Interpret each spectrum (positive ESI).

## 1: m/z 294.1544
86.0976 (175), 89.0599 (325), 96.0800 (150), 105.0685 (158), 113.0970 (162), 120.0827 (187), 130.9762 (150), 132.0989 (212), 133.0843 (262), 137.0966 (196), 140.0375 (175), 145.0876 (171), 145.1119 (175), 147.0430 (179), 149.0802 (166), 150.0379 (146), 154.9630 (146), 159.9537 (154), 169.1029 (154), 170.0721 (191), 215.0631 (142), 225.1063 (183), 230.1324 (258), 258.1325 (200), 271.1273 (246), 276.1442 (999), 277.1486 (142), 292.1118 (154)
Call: Composition C12H24NO7+; not identified further. This scan alone may not settle the call. It comes off at 54 s.

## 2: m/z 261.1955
86.0968 (52, C5H12N+), 114.1269 (422, C7H16N+), 132.0797 (135, C9H10N+), 160.0751 (135, C10H10NO+), 161.0844 (26), 261.1954 (999, C16H25N2O+ precursor)
Call: [M+H]+ of C16H24N2O; a weak lead is Ropinirole, CCCN(CCC)CCc1cccc2c1CC(=O)N2 or something close to it. Class: Indoles and derivatives. Confidence 0.63. It comes off at 84 s.
Chance of each structure for C16H24N2O [M+H]+: Ropinirole, CCCN(CCC)CCc1cccc2c1CC(=O)N2: 47%; 3-[2-(dipropylamino)ethyl]-1,3a-dihydroindol-4-one, CCCN(CCC)CCC1=CNC2=CC=CC(=O)C12: 13%; not listed: 40%

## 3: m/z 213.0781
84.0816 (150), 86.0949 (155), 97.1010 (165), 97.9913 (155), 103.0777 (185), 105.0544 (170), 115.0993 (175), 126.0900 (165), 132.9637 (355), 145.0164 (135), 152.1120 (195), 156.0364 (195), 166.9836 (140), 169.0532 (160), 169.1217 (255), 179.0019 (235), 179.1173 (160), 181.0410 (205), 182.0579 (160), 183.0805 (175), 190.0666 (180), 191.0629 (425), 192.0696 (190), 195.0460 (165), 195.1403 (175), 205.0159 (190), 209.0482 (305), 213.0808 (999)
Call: Mass differences fit C5H8 to 145.0164. By mass alone: 105.0544 C4H9O3+, 97.1010 C7H13+, 84.0816 C5H10N+. Often a marker: 84.0816 (lysine or pipecolate immonium); isomers are possible. Formula: undetermined. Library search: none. It comes off at 86 s.

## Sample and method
Sample origin: Homo sapiens
Instrument: maXis
Sample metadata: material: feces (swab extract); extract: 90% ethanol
Title: AMG 500 09202016
Accession: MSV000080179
